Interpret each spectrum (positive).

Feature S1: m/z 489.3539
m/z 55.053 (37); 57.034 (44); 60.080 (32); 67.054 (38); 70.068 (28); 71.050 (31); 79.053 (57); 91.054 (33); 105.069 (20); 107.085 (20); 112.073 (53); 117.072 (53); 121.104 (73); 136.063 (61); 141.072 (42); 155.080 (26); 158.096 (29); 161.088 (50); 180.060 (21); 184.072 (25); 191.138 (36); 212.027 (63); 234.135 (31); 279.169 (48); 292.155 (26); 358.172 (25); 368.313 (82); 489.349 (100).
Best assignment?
Fragments with one fitting formula: 158.096 C11H12N+, 71.050 C4H7O+, 60.080 C3H10N+, 57.034 C3H5O+, 55.053 C4H7+. RT 3.5 min.

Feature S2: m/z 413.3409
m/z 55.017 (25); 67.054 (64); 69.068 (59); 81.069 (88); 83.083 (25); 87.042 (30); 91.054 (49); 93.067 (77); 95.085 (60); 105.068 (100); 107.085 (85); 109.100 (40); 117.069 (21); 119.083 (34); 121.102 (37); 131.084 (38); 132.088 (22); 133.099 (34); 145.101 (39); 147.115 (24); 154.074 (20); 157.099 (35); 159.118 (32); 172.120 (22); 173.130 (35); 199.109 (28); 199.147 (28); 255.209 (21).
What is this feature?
Best ion formula, uncertain: C28H45O2+. RT 3.6 min.
Annotated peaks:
- 55.017: C3H3O+
- 67.054: C5H7+
- 81.069: C6H9+
- 91.054: C7H7+
- 95.085: C7H11+
- 107.085: C8H11+
- 109.100: C8H13+
- 117.069: C9H9+
- 121.102: C9H13+
- 131.084: C10H11+
- 145.101: C11H13+
- 159.118: C12H15+
- 199.147: C15H19+
- 255.209: C19H27+ loss of C9H18O2
Candidates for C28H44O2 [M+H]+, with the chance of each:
- 1alpha-hydroxyvitamin D2, C=C1C(=CC=C2CCCC3(C)C2CCC3C(C)C=CC(C)C(C)C)CC(O)CC1O 0.49
- something else 0.51

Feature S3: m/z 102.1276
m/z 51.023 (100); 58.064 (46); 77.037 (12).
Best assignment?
C6H16N+; most likely C6H15N as [M+H]+. No structure assigned. RT 3.7 min.

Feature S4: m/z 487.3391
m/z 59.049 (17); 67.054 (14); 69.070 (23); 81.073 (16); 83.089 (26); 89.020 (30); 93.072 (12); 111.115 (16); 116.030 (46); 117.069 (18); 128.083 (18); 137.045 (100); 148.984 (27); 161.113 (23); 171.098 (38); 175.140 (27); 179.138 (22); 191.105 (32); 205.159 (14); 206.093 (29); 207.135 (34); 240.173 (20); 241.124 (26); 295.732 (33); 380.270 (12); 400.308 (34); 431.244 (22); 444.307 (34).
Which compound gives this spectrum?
Best ion formula, uncertain: C30H47O5+. This scan alone may not settle the call. Some main peaks are unassigned, so the spectrum may be mixed. RT 3.7 min.

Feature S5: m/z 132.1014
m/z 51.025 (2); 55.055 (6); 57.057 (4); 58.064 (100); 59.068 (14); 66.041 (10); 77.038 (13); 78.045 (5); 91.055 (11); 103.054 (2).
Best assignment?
Composition C6H14NO2+; not identified further. This scan alone may not settle the call. RT 3.7 min.
Annotated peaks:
- 55.055: C4H7+ loss of C2H7NO2
- 58.064: C3H8N+ loss of C3H6O2
Candidates, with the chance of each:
- Alanine betaine, CC(C(=O)[O-])[N+](C)(C)C as [M+H]+ 0.26
- (2-methoxy-2-oxoethyl)-trimethylazanium, COC(=O)C[N+](C)(C)C as [M]+ 0.05
- Beta-alanine betaine, C[N+](C)(C)CCC(=O)[O-] as [M+H]+ 0.04
- (3-hydroxy-2-oxopropyl)-trimethylazanium, C[N+](C)(C)CC(=O)CO as [M]+ 0.03
- something else 0.62

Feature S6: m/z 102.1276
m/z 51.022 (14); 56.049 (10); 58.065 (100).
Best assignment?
C6H16N+; most likely C6H15N as [M+H]+. No structure assigned. Class: Organonitrogen compounds. RT 3.8 min.
Annotated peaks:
- 58.065: C3H8N+ loss of C3H8
Candidates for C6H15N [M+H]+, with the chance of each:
- Triethylamine, CCN(CC)CC 0.38
- 1,3-Dimethylbutylamine, CC(C)CC(C)N 0.09
- 4-methylpentan-1-amine, CC(C)CCCN 0.08
- N,N-dimethylbutylamine, CCCCN(C)C 0.07
- something else 0.38

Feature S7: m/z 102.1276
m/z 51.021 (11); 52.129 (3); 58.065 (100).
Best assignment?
Likely Triethylamine, CCN(CC)CC (C6H15N, [M+H]+). RT 3.9 min.
Annotated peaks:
- 58.065: C3H8N+ loss of C3H8
Candidates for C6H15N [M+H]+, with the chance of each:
- Triethylamine, CCN(CC)CC 0.76
- something else 0.24

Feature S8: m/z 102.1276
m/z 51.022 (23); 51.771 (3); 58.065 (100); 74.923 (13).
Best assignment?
C6H16N+; most likely C6H15N as [M+H]+. No structure assigned. RT 3.9 min.
Annotated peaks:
- 58.065: C3H8N+ loss of C3H8
Candidates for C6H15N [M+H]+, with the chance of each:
- Triethylamine, CCN(CC)CC 0.38
- Dipropylamine, CCCNCCC 0.10
- 1,3-Dimethylbutylamine, CC(C)CC(C)N 0.09
- something else 0.43

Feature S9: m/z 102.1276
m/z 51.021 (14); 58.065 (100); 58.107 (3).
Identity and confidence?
Likely Triethylamine, CCN(CC)CC (C6H15N, [M+H]+). Class: Organonitrogen compounds. RT 4.0 min.
Annotated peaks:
- 58.065: C3H8N+ loss of C3H8
Candidates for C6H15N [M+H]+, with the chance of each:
- Triethylamine, CCN(CC)CC 0.76
- something else 0.24

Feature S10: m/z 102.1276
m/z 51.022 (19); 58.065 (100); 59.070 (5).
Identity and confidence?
Likely Triethylamine, CCN(CC)CC (C6H15N, [M+H]+). Class: Organonitrogen compounds. RT 4.0 min.
Annotated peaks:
- 58.065: C3H8N+ loss of C3H8
Candidates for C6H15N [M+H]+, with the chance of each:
- Triethylamine, CCN(CC)CC 0.76
- something else 0.24

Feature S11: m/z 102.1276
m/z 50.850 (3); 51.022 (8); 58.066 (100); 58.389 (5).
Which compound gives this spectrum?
Likely Triethylamine, CCN(CC)CC (C6H15N, [M+H]+). Class: Organonitrogen compounds. RT 4.0 min.
Annotated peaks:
- 58.066: C3H8N+ loss of C3H8
Candidates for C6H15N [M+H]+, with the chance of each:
- Triethylamine, CCN(CC)CC 0.76
- something else 0.24

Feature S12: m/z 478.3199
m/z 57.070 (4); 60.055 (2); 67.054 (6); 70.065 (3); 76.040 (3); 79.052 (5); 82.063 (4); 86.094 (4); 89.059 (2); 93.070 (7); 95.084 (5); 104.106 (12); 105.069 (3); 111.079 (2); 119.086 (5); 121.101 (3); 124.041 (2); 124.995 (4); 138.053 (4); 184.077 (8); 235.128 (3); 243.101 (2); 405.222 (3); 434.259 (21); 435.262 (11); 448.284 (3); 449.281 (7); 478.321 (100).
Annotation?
Fragments with one fitting formula: 121.101 C9H13+, 119.086 C9H11+, 104.106 C5H14NO+, 93.070 C7H9+, 89.059 C4H9O2+, 76.040 C2H6NO2+, 70.065 C4H8N+, 67.054 C5H7+, 57.070 C4H9+. Commonly read as 104.106 (choline), though other structures fit. RT 4.0 min.

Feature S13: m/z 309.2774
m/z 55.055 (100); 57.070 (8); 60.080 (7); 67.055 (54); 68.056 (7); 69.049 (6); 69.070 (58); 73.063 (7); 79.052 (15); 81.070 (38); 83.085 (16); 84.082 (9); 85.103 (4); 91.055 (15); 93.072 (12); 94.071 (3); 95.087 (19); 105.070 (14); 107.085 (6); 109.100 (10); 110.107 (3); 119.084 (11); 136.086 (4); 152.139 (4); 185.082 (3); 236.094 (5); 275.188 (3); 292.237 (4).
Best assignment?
Composition C20H37O2+; not identified further. This scan alone may not settle the call. RT 4.0 min.
Annotated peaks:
- 55.055: C4H7+
- 57.070: C4H9+
- 67.055: C5H7+
- 69.070: C5H9+
- 73.063: C4H9O+
- 81.070: C6H9+
- 83.085: C6H11+
- 91.055: C7H7+
- 105.070: C8H9+
- 107.085: C8H11+
- 109.100: C8H13+
- 119.084: C9H11+ loss of C11H26O2

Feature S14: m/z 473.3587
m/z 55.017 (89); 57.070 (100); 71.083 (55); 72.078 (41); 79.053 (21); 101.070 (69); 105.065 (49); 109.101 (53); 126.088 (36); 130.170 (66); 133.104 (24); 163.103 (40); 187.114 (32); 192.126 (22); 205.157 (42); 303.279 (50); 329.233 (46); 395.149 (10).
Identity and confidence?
Fragments with one fitting formula: 105.065 C3H9N2O2+, 101.070 C4H9N2O+, 57.070 C4H9+, 55.017 C3H3O+. RT 4.1 min.

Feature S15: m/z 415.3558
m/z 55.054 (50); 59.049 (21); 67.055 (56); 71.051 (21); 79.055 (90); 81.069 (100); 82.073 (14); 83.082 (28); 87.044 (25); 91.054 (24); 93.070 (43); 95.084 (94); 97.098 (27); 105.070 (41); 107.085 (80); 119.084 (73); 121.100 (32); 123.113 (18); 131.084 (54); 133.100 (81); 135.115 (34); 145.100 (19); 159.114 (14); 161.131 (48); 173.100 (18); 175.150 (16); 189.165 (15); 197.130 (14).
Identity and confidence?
C28H47O2+; most likely C28H46O2 as [M+H]+. No structure assigned. Class: Steroids and steroid derivatives. This scan alone may not settle the call. RT 4.1 min.
Annotated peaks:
- 55.054: C4H7+
- 59.049: C3H7O+
- 67.055: C5H7+
- 79.055: C6H7+
- 81.069: C6H9+
- 87.044: C4H7O2+
- 91.054: C7H7+
- 93.070: C7H9+
- 95.084: C7H11+
- 105.070: C8H9+
- 107.085: C8H11+
- 119.084: C9H11+
- 121.100: C9H13+
- 131.084: C10H11+
- 133.100: C10H13+
- 145.100: C11H13+
- 161.131: C12H17+
- 189.165: C14H21+
Candidates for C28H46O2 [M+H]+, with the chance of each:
- 7-Ketocampesterol, CC(C)C(C)CCC(C)C1CCC2C3C(=O)C=C4CC(O)CCC4(C)C3CCC12C 0.11
- CC(C)C(C)CCC(C)C1CCC2C3C(C=O)=C4CC(O)CCC4(C)C3CCC12C 0.09
- 5a-Campestan-3,6-dion, CC(C)C(C)CCC(C)C1CCC2C3CC(=O)C4CC(=O)CCC4(C)C3CCC12C 0.04
- CCC(CCCC1CCC2C3C(=O)C=C4CC(O)CCC4(C)C3CCC12C)C(C)C 0.04
- CC(CCCC(C)(C)C)C1CCC2C3C(=O)C=C4CC(O)CCC4(C)C3CCC12C 0.03
- something else 0.69

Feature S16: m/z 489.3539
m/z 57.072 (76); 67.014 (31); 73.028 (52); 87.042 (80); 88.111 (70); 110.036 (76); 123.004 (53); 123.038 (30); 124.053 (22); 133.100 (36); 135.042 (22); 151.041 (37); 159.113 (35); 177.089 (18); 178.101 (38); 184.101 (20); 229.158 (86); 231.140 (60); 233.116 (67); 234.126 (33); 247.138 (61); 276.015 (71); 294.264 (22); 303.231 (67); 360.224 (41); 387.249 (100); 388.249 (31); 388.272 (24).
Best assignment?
Fragments with one fitting formula: 88.111 C5H14N+, 73.028 C3H5O2+. RT 4.1 min.

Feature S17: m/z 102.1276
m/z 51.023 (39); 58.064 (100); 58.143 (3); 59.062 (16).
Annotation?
Likely Triethylamine, CCN(CC)CC (C6H15N, [M+H]+). Class: Organonitrogen compounds. RT 4.2 min.
Annotated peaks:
- 58.064: C3H8N+ loss of C3H8
Candidates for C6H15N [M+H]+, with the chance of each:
- Triethylamine, CCN(CC)CC 0.76
- something else 0.24

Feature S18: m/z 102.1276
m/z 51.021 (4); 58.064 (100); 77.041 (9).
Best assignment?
C6H16N+; most likely C6H15N as [M+H]+. No structure assigned. Class: Organonitrogen compounds. RT 4.2 min.
Annotated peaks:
- 58.064: C3H8N+ loss of C3H8
Candidates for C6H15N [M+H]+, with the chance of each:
- Triethylamine, CCN(CC)CC 0.35
- 4-methylpentan-1-amine, CC(C)CCCN 0.08
- 1,3-Dimethylbutylamine, CC(C)CC(C)N 0.07
- something else 0.50

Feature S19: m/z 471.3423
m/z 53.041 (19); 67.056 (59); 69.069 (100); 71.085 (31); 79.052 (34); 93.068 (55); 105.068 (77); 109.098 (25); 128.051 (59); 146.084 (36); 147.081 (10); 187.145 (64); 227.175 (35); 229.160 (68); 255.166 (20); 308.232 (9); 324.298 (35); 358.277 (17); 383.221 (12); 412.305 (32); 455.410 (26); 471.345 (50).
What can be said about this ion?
Best ion formula, uncertain: C28H48NaO4+. Another ion of the same compound would help confirm this. RT 4.2 min.
Annotated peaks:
- 69.069: C5H9+
- 71.085: C5H11+
- 147.081: C10H11O+
- 229.160: C16H21O+
- 471.345: C28H48NaO4+ (precursor)

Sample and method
Organism listed for the study: Marine sponges, algae and tunicates
Preparation in this study: Ethanol extracts partitioned with n-BuOH, analysed by UPLC-QTOF-MS/MS (Agilent 6545); pure compounds run as authentic standards.
Study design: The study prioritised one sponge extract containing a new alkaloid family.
Extract: n-BuOH partition of EtOH extract
Method: UPLC-QTOF MS/MS, Agilent 6545
Material: marine sponge n-BuOH extract
Data set: Marine Specimens Lab
